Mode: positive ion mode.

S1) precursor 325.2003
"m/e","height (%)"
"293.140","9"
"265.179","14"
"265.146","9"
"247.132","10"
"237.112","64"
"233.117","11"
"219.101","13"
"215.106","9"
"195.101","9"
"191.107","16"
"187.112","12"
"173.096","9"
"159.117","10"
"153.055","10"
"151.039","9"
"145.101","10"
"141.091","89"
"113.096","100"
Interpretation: Fragments with one fitting formula: 159.117 C12H15+, 153.055 C8H9O3+, 141.091 C8H13O2+, 113.096 C7H13O+. No confident formula. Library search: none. It comes off at 513 s.

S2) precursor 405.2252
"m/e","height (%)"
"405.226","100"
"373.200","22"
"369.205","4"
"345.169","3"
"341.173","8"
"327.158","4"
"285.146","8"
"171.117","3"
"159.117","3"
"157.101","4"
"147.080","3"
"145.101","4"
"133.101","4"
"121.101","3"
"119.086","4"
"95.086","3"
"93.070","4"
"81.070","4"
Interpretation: Fragments with one fitting formula: 171.117 C13H15+, 159.117 C12H15+, 133.101 C10H13+, 121.101 C9H13+, 119.086 C9H11+, 95.086 C7H11+, 93.070 C7H9+, 81.070 C6H9+. No confident formula. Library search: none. It comes off at 587 s.

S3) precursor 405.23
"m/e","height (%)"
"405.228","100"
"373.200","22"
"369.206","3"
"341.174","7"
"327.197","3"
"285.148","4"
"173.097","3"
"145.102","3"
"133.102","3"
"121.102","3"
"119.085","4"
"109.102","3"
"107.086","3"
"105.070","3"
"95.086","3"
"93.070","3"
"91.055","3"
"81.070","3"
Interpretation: Fragments with one fitting formula: 133.102 C10H13+, 121.102 C9H13+, 119.085 C9H11+, 109.102 C8H13+, 107.086 C8H11+, 105.070 C8H9+, 95.086 C7H11+, 93.070 C7H9+, 91.055 C7H7+, 81.070 C6H9+. No confident formula. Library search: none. It comes off at 600 s.

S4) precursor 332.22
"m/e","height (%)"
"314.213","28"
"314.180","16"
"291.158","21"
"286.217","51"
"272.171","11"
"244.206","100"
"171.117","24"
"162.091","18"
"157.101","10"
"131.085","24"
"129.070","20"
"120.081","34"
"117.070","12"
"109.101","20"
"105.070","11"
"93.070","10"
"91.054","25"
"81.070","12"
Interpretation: Fragments with one fitting formula: 131.085 C10H11+, 129.070 C10H9+, 120.081 C8H10N+, 117.070 C9H9+, 109.101 C8H13+, 105.070 C8H9+, 93.070 C7H9+, 91.054 C7H7+, 81.070 C6H9+. Often a marker: 120.081 (phenylalanine immonium), 91.054 (benzyl or tropylium); isomers are possible. No confident formula. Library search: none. It comes off at 554 s.

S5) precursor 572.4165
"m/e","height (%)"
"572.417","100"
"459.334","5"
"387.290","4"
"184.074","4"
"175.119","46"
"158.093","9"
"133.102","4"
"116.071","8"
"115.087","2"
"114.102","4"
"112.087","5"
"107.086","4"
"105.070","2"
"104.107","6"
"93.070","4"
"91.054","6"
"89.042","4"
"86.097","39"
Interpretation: Fragments with one fitting formula: 116.071 C5H10NO2+, 115.087 C5H11N2O+, 114.102 C5H12N3+, 112.087 C5H10N3+, 107.086 C8H11+, 104.107 C5H14NO+, 93.070 C7H9+, 91.054 C7H7+, 86.097 C5H12N+. No confident formula. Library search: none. It comes off at 601 s.

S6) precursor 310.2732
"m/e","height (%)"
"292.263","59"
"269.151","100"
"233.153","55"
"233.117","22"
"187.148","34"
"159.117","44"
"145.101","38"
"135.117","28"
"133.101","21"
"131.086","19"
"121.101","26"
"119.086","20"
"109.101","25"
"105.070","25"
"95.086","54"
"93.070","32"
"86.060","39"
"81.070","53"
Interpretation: Fragments with one fitting formula: 135.117 C10H15+, 121.101 C9H13+, 109.101 C8H13+, 105.070 C8H9+, 95.086 C7H11+, 93.070 C7H9+, 86.060 C4H8NO+, 81.070 C6H9+. No confident formula. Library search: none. It comes off at 578 s.

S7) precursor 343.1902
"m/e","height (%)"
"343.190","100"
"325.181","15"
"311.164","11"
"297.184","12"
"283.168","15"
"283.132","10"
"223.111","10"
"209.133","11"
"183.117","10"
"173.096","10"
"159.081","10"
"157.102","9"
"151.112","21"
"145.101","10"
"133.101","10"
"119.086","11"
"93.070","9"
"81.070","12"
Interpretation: Fragments with one fitting formula: 151.112 C10H15O+, 133.101 C10H13+, 119.086 C9H11+, 93.070 C7H9+, 81.070 C6H9+. No confident formula. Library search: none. It comes off at 567 s.

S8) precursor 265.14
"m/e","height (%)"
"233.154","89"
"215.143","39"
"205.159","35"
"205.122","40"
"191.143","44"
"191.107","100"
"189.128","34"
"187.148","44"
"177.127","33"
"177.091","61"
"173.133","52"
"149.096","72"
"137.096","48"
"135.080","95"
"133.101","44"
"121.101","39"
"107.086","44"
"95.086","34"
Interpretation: Fragments with one fitting formula: 137.096 C9H13O+, 121.101 C9H13+, 107.086 C8H11+, 95.086 C7H11+. No confident formula. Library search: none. It comes off at 576 s.

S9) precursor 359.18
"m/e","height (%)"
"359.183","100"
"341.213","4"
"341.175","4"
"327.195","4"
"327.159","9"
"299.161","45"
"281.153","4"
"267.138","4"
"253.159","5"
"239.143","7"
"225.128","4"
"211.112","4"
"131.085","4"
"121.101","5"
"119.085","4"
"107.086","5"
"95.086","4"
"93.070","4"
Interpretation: Fragments with one fitting formula: 131.085 C10H11+, 121.101 C9H13+, 119.085 C9H11+, 107.086 C8H11+, 95.086 C7H11+, 93.070 C7H9+. No confident formula. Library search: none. It comes off at 589 s.

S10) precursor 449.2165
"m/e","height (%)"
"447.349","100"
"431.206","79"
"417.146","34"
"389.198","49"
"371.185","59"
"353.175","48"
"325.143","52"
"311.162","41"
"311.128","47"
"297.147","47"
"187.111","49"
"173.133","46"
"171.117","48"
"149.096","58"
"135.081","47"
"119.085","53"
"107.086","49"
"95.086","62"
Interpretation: Fragments with one fitting formula: 173.133 C13H17+, 171.117 C13H15+, 149.096 C10H13O+, 135.081 C9H11O+, 119.085 C9H11+, 107.086 C8H11+, 95.086 C7H11+. No confident formula. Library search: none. It comes off at 539 s.

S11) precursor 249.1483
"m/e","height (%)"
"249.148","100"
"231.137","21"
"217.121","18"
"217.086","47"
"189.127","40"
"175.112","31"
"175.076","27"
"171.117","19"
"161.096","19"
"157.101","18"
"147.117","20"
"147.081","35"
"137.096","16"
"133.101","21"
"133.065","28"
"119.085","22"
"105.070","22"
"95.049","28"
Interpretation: Fragments with one fitting formula: 171.117 C13H15+, 147.117 C11H15+, 133.101 C10H13+, 119.085 C9H11+, 105.070 C8H9+, 95.049 C6H7O+. No confident formula. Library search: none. It comes off at 529 s.

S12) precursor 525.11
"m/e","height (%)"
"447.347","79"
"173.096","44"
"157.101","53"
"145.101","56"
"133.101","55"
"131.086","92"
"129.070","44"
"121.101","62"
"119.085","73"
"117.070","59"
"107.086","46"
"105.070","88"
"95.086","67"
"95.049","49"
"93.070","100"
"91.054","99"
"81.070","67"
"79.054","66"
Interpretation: Fragments with one fitting formula: 133.101 C10H13+, 131.086 C10H11+, 129.070 C10H9+, 121.101 C9H13+, 119.085 C9H11+, 117.070 C9H9+, 107.086 C8H11+, 105.070 C8H9+, 95.086 C7H11+, 95.049 C6H7O+, 93.070 C7H9+, 91.054 C7H7+, 81.070 C6H9+, 79.054 C6H7+. Often a marker: 91.054 (benzyl or tropylium); isomers are possible. No confident formula. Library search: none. It comes off at 581 s.

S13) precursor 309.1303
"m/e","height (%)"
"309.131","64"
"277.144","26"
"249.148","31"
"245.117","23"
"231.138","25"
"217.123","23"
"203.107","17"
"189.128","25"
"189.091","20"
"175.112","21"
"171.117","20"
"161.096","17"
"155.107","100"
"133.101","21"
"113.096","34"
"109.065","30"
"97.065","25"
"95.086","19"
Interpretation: Fragments with one fitting formula: 171.117 C13H15+, 155.107 C9H15O2+, 133.101 C10H13+, 113.096 C7H13O+, 109.065 C7H9O+, 97.065 C6H9O+, 95.086 C7H11+. No confident formula. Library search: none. It comes off at 518 s.

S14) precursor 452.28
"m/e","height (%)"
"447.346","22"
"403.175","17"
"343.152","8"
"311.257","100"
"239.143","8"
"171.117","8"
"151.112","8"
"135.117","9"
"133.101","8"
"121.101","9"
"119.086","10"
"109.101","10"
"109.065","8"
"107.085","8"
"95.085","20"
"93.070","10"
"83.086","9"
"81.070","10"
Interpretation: Fragments with one fitting formula: 171.117 C13H15+, 151.112 C10H15O+, 135.117 C10H15+, 133.101 C10H13+, 121.101 C9H13+, 119.086 C9H11+, 109.101 C8H13+, 109.065 C7H9O+, 107.085 C8H11+, 95.085 C7H11+, 93.070 C7H9+, 83.086 C6H11+, 81.070 C6H9+. No confident formula. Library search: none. It comes off at 591 s.

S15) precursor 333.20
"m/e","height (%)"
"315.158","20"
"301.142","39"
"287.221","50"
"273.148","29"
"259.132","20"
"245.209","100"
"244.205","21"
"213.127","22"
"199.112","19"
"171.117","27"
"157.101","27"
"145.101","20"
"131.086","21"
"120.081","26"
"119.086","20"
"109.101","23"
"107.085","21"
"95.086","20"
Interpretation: Fragments with one fitting formula: 171.117 C13H15+, 131.086 C10H11+, 120.081 C8H10N+, 119.086 C9H11+, 109.101 C8H13+, 107.085 C8H11+, 95.086 C7H11+. Often a marker: 120.081 (phenylalanine immonium); isomers are possible. No confident formula. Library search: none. It comes off at 552 s.

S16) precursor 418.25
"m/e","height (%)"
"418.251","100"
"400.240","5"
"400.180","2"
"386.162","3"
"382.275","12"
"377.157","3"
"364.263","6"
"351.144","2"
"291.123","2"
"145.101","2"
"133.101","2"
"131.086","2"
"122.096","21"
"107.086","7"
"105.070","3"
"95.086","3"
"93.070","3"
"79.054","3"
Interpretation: Fragments with one fitting formula: 133.101 C10H13+, 131.086 C10H11+, 122.096 C8H12N+, 107.086 C8H11+, 105.070 C8H9+, 95.086 C7H11+, 93.070 C7H9+, 79.054 C6H7+. No confident formula. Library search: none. It comes off at 512 s.

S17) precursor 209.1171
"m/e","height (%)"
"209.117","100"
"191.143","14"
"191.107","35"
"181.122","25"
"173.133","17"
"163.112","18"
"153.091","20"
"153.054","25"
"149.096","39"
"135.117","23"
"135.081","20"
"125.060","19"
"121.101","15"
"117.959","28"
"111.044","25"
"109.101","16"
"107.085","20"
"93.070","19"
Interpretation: Fragments with one fitting formula: 163.112 C11H15O+, 153.054 C8H9O3+, 149.096 C10H13O+, 135.117 C10H15+, 135.081 C9H11O+, 125.060 C7H9O2+, 121.101 C9H13+, 111.044 C6H7O2+, 109.101 C8H13+, 107.085 C8H11+, 93.070 C7H9+. No confident formula. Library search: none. It comes off at 606 s.

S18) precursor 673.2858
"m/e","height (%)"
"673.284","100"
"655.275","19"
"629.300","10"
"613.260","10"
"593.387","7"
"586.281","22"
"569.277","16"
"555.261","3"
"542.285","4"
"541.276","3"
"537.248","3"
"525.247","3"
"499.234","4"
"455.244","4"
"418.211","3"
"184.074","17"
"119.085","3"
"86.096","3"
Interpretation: Fragments with one fitting formula: 119.085 C9H11+, 86.096 C5H12N+. No confident formula. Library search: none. It comes off at 599 s.

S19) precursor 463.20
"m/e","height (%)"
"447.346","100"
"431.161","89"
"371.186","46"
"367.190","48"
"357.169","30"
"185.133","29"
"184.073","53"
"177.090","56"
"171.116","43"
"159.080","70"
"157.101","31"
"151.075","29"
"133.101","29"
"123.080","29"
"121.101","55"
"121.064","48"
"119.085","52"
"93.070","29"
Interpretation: Fragments with one fitting formula: 171.116 C13H15+, 133.101 C10H13+, 121.101 C9H13+, 119.085 C9H11+, 93.070 C7H9+. No confident formula. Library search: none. It comes off at 526 s.

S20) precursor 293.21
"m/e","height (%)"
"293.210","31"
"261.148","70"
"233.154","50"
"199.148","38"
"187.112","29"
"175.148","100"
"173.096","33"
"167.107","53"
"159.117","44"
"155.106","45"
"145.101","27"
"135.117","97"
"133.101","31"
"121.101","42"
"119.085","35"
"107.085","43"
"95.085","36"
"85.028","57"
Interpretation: Fragments with one fitting formula: 159.117 C12H15+, 155.106 C9H15O2+, 135.117 C10H15+, 133.101 C10H13+, 121.101 C9H13+, 119.085 C9H11+, 107.085 C8H11+, 95.085 C7H11+, 85.028 C4H5O2+. No confident formula. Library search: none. It comes off at 542 s.

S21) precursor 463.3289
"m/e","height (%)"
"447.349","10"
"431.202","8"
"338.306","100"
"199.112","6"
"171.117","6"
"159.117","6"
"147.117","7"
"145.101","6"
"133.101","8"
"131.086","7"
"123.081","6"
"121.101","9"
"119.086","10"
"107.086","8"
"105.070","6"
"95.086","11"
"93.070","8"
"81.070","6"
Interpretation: Fragments with one fitting formula: 171.117 C13H15+, 159.117 C12H15+, 147.117 C11H15+, 133.101 C10H13+, 131.086 C10H11+, 123.081 C8H11O+, 121.101 C9H13+, 119.086 C9H11+, 107.086 C8H11+, 105.070 C8H9+, 95.086 C7H11+, 93.070 C7H9+, 81.070 C6H9+. No confident formula. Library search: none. It comes off at 592 s.

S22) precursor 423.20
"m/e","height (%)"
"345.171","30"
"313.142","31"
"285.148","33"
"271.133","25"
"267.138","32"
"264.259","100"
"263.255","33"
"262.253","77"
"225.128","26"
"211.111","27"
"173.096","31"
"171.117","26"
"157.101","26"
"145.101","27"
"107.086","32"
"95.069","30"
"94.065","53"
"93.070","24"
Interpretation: Fragments with one fitting formula: 171.117 C13H15+, 107.086 C8H11+, 94.065 C6H8N+, 93.070 C7H9+. No confident formula. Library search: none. It comes off at 521 s.

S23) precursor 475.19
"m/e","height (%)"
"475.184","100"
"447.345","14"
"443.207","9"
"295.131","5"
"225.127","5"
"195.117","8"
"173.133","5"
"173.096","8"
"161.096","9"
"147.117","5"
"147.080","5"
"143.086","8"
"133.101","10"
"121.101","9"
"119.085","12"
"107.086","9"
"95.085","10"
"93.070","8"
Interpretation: Fragments with one fitting formula: 173.133 C13H17+, 147.117 C11H15+, 143.086 C11H11+, 133.101 C10H13+, 121.101 C9H13+, 119.085 C9H11+, 107.086 C8H11+, 95.085 C7H11+, 93.070 C7H9+. No confident formula. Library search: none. It comes off at 546 s.

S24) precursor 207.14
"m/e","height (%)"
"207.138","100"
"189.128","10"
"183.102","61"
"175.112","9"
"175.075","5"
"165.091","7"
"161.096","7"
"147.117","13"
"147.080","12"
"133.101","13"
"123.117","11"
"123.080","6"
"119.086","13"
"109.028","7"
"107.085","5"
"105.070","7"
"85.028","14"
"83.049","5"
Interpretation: Fragments with one fitting formula: 165.091 C10H13O2+, 147.117 C11H15+, 119.086 C9H11+, 83.049 C5H7O+. No confident formula. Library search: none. It comes off at 513 s.

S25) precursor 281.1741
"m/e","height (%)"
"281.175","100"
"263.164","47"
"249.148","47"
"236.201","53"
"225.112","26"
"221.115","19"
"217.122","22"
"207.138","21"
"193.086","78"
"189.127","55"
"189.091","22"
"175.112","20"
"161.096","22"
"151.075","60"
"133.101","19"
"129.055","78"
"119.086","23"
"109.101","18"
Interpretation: Fragments with one fitting formula: 133.101 C10H13+, 129.055 C6H9O3+, 119.086 C9H11+, 109.101 C8H13+. No confident formula. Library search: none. It comes off at 525 s.

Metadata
Source given for the study: environmental samples
Acquired on: Q Exactive
Preparation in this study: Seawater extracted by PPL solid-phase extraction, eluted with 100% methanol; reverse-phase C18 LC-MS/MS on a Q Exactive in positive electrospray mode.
Sample metadata: extract: PPL solid-phase extraction, methanol elution; material: seawater dissolved organic matter; latitude and longitude as deposited: 34.85 N, 121.42 W; method: C18 reverse phase, positive ESI, Q Exactive
Title: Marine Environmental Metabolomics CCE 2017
